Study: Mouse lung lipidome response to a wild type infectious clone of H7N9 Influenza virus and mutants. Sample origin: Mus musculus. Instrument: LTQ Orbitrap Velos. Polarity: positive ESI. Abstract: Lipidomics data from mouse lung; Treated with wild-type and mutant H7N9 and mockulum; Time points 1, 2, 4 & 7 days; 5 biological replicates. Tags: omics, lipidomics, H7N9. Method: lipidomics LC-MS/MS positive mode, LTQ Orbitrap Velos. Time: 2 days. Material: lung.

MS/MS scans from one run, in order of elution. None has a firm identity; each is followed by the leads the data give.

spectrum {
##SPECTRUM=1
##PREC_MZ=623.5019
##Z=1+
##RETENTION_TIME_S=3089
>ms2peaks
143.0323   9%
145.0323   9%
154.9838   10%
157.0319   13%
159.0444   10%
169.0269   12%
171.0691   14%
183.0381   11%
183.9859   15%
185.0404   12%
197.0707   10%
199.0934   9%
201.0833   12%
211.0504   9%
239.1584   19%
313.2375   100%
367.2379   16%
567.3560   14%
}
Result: The ion is C41H67O4+. This scan alone may not settle the call.

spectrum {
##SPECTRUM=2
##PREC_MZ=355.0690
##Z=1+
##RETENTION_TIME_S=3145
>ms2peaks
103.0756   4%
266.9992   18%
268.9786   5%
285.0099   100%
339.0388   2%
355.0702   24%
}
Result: Likely siloxane background ion. (p = 0.95)

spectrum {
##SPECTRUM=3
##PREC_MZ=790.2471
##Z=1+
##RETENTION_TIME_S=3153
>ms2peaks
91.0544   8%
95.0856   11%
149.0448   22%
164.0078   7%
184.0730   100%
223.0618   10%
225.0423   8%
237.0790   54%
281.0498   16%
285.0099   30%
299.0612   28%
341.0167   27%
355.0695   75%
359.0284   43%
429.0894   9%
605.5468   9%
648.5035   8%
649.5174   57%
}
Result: By mass alone: 95.0856 C7H11+, 91.0544 C7H7+.

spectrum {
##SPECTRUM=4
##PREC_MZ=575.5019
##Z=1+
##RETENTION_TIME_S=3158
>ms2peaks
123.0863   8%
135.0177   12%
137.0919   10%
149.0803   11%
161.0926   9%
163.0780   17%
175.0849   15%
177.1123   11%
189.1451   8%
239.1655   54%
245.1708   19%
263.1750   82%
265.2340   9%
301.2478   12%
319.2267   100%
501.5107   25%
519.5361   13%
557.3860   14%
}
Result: Tentative composition C37H67O4+.

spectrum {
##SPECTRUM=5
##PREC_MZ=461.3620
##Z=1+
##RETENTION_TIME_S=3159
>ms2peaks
123.8708   2%
149.0234   100% [C8H5O3+]
167.0808   3%
389.8844   2%
396.9590   2%
418.4006   3%
444.9843   3%
}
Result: Tentative composition C29H49O4+. (p = 0.61).
Candidates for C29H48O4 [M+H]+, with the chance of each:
1-O-decyl 2-O-undecyl benzene-1,2-dicarboxylate, CCCCCCCCCCCOC(=O)c1ccccc1C(=O)OCCCCCCCCCC, p=0.16
1-O-decyl 2-O-(9-methyldecyl) benzene-1,2-dicarboxylate, CCCCCCCCCCOC(=O)c1ccccc1C(=O)OCCCCCCCCC(C)C, p=0.05
CCCCCCCCCCCCCCOC(=O)c1ccccc1C(=O)OC(C)CCC(C)C, p=0.04
2-O-(8-methylnonyl) 1-O-undecyl benzene-1,2-dicarboxylate, CCCCCCCCCCCOC(=O)c1ccccc1C(=O)OCCCCCCCC(C)C, p=0.03
other, p=0.72

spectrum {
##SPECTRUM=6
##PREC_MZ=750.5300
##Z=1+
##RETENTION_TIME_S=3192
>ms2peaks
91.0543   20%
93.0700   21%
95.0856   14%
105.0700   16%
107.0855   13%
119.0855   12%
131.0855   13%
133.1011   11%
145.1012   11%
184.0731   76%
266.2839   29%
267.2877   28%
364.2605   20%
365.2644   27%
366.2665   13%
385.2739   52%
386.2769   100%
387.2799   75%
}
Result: By mass alone: 145.1012 C11H13+, 133.1011 C10H13+, 131.0855 C10H11+, 119.0855 C9H11+, 107.0855 C8H11+, 105.0700 C8H9+, 95.0856 C7H11+, 93.0700 C7H9+, 91.0543 C7H7+. Commonly read as 91.0543 (benzyl or tropylium), though other structures fit.

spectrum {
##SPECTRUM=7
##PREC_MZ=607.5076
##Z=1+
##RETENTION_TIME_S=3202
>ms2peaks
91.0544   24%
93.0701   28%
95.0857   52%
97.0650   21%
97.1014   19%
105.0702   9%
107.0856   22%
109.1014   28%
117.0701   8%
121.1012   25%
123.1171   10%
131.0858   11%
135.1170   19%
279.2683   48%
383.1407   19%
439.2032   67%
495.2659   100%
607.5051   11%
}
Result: By mass alone: 135.1170 C10H15+, 131.0858 C10H11+, 123.1171 C9H15+, 121.1012 C9H13+, 117.0701 C9H9+, 109.1014 C8H13+, 107.0856 C8H11+, 105.0702 C8H9+, 97.1014 C7H13+, 97.0650 C6H9O+, 95.0857 C7H11+, 93.0701 C7H9+, 91.0544 C7H7+. Commonly read as 91.0544 (benzyl or tropylium), though other structures fit.

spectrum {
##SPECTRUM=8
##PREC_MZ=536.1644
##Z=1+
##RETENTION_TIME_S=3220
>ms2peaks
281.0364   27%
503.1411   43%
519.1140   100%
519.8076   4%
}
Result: Likely siloxane background ion. This scan alone may not settle the call. (p = 0.93)

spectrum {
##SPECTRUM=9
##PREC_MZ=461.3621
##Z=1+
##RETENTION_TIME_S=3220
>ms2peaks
149.0231   100% [C8H5O3+]
191.0335   2%
387.1752   4%
415.0345   2%
}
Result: Tentative composition C29H49O4+. Class: Benzene and substituted derivatives. (p = 0.81).
Candidates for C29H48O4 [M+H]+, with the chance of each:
1-O-decyl 2-O-undecyl benzene-1,2-dicarboxylate, CCCCCCCCCCCOC(=O)c1ccccc1C(=O)OCCCCCCCCCC, p=0.16
1-O-decyl 2-O-(9-methyldecyl) benzene-1,2-dicarboxylate, CCCCCCCCCCOC(=O)c1ccccc1C(=O)OCCCCCCCCC(C)C, p=0.07
1-O-hexadecyl 2-O-(3-methylbutyl) benzene-1,2-dicarboxylate, CCCCCCCCCCCCCCCCOC(=O)c1ccccc1C(=O)OCCC(C)C, p=0.05
2-O-(8-methylnonyl) 1-O-undecyl benzene-1,2-dicarboxylate, CCCCCCCCCCCOC(=O)c1ccccc1C(=O)OCCCCCCCC(C)C, p=0.04
2-O-hexan-3-yl 1-O-pentadecyl benzene-1,2-dicarboxylate, CCCCCCCCCCCCCCCOC(=O)c1ccccc1C(=O)OC(CC)CCC, p=0.04
other, p=0.64

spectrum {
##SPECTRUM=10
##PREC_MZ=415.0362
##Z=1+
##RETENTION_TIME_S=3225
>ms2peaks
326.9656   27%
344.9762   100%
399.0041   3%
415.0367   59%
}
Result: Likely inorganic or metal-containing ion. (p = 0.80)

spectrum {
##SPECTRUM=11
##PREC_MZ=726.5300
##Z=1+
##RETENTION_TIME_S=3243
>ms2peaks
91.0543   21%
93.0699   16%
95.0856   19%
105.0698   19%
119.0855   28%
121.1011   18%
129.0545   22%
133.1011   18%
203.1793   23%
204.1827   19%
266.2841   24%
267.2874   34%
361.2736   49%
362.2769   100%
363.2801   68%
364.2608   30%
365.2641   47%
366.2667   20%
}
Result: By mass alone: 133.1011 C10H13+, 129.0545 C6H9O3+, 121.1011 C9H13+, 119.0855 C9H11+, 105.0698 C8H9+, 95.0856 C7H11+, 93.0699 C7H9+, 91.0543 C7H7+. Commonly read as 91.0543 (benzyl or tropylium), though other structures fit.

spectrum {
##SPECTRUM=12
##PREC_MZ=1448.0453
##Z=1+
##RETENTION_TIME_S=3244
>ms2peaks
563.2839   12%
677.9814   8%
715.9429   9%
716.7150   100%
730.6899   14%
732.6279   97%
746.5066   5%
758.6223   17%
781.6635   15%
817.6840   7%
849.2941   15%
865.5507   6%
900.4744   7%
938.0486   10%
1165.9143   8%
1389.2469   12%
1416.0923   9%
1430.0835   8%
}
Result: Tentative composition C82H149N2O14P2+. Another ion of the same compound would help confirm this. Much of the strong signal is not assigned to this ion.

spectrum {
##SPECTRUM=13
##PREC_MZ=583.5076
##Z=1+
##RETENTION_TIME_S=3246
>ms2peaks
91.0544   21% [C7H7+]
93.0699   31% [C7H9+]
95.0856   57% [C7H11+]
97.0648   24% [C6H9O+]
97.1013   17% [C7H13+]
105.0698   14% [C8H9+]
107.0856   21% [C8H11+]
109.1012   23% [C8H13+]
119.0853   17% [C9H11+]
121.1012   43% [C9H13+]
123.1171   12% [C9H15+]
131.0851   9% [C10H11+]
133.1010   13% [C10H13+]
135.1168   21% [C10H15+]
147.1164   8% [C11H15+]
279.2680   100% [C19H35O+]
285.2216   8% [C20H29O+]
583.5077   40% [C39H67O3+ (precursor)]
}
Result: Tentative composition C39H67O3+. (p = 0.51)

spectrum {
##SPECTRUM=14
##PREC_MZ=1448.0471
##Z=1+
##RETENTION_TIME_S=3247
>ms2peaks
184.0730   100% [C5H15NO4P+]
247.2851   6%
292.7747   7%
314.0749   6%
482.4782   6%
512.2448   6%
629.5797   7%
705.1578   7%
805.7594   7%
841.3113   7%
1009.9864   8%
1018.5406   8%
1144.2987   7%
1243.8718   10%
1262.4606   20%
1297.4904   35%
1337.9858   12%
1346.2345   6%
}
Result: Likely the lipid PE O-36:5 (C41H74NO7P, [2M+H]+). Another ion of the same compound would help confirm this. (p = 0.87)

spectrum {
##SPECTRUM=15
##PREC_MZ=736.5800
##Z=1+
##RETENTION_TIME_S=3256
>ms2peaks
124.9998   3%
184.0732   100% [C5H15NO4P+]
185.0768   24%
186.0775   10%
}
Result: Tentatively the lipid PC O-32:0;O (C40H82NO8P, [M+H]+). (p = 0.83)

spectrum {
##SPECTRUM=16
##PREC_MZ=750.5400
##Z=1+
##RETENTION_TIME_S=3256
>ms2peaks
183.9972   4%
266.2331   2%
361.2576   9%
362.2086   2%
364.2411   76%
365.2316   22%
366.2351   12%
385.2767   5%
386.2630   8%
387.2584   36%
390.2648   42% [C23H36NO4+]
609.5347   100% [C38H74O3P+]
610.1689   4%
732.5552   26%
}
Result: The ion is C43H77NO7P+. Class: Glycerophospholipids. This scan alone may not settle the call. (p = 0.96)

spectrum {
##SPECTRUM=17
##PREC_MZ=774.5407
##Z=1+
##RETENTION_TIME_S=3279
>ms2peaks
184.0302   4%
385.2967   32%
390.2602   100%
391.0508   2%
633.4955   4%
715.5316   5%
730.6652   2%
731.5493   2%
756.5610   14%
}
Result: The ion is C45H77NO7P+. This scan alone may not settle the call.

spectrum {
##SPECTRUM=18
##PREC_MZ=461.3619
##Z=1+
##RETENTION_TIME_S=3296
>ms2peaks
149.0231   100% [C8H5O3+]
184.0743   4%
188.1392   2%
206.9861   3%
228.9336   2%
239.0712   3%
302.3169   3%
346.0032   2%
357.3746   3%
393.3303   3%
438.0445   3%
}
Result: Tentative composition C29H49O4+. Class: Benzene and substituted derivatives. (p = 0.69).
Candidates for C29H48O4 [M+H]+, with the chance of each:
1-O-decyl 2-O-undecyl benzene-1,2-dicarboxylate, CCCCCCCCCCCOC(=O)c1ccccc1C(=O)OCCCCCCCCCC, p=0.16
1-O-decyl 2-O-(9-methyldecyl) benzene-1,2-dicarboxylate, CCCCCCCCCCOC(=O)c1ccccc1C(=O)OCCCCCCCCC(C)C, p=0.06
CCCCCCCCCCCCCCOC(=O)c1ccccc1C(=O)OC(C)CCC(C)C, p=0.04
2-O-(8-methylnonyl) 1-O-undecyl benzene-1,2-dicarboxylate, CCCCCCCCCCCOC(=O)c1ccccc1C(=O)OCCCCCCCC(C)C, p=0.04
1-O-butyl 2-O-heptadecyl benzene-1,2-dicarboxylate, CCCCCCCCCCCCCCCCCOC(=O)c1ccccc1C(=O)OCCCC, p=0.04
other, p=0.66

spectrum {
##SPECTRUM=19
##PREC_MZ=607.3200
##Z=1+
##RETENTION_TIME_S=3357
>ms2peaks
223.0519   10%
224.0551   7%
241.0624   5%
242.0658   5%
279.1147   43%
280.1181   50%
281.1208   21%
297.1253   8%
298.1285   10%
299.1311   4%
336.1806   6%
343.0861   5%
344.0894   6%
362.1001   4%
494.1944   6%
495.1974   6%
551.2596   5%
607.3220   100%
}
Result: Tentative composition C33H51O6P2+. The selected precursor is its M+2 isotope peak.

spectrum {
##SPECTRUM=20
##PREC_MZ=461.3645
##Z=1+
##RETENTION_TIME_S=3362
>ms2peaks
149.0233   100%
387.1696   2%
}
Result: Ranked ion formulas (unconfirmed): C26H53O4S+, score 0.12.

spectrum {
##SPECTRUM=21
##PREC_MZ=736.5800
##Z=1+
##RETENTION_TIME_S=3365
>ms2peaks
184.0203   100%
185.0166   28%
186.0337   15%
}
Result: Tentative composition C40H83NO8P+. This scan alone may not settle the call.

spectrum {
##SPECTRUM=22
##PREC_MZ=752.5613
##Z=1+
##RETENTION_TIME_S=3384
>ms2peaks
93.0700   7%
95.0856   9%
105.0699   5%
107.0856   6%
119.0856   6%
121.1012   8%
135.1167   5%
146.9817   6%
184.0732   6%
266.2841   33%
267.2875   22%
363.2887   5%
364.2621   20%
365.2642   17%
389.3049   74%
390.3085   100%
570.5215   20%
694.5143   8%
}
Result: By mass alone: 121.1012 C9H13+, 119.0856 C9H11+, 107.0856 C8H11+, 95.0856 C7H11+, 93.0700 C7H9+.

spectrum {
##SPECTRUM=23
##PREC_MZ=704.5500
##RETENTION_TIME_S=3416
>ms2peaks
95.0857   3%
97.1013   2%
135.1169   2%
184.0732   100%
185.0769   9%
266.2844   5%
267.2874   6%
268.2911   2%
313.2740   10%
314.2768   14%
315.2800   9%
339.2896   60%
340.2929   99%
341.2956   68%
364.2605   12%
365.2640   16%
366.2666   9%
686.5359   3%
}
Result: Tentatively the lipid PE O-34:2 (C39H76NO7P, [M+H]+). The selected precursor is its M+2 isotope peak. (p = 0.63)

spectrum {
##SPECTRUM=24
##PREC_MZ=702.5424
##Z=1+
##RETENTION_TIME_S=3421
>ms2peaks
313.2548   3%
339.2917   27% [C24H37N+•]
364.2494   100% [C21H34NO4+]
364.9636   6%
390.2446   15%
684.5465   19%
}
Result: Tentative composition C39H77NO7P+. Class: Glycerophospholipids. (p = 0.70)

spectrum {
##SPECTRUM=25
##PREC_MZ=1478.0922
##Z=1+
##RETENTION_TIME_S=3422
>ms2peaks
140.0424   6%
184.0732   100%
207.0581   5% [C4H12N2NaO6+]
271.7348   5%
386.1848   6%
493.3108   6%
651.6984   6%
751.8361   6%
771.7114   6%
822.2128   6%
902.9561   7%
964.3215   6%
1027.3123   6%
1243.8651   13%
1262.5048   7%
1295.5389   7%
1297.3726   31%
1319.1365   7%
}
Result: Likely the lipid PE O-36:3 (C41H78NO7P, [2M+Na]+). Another ion of the same compound would help confirm this. (p = 0.84)
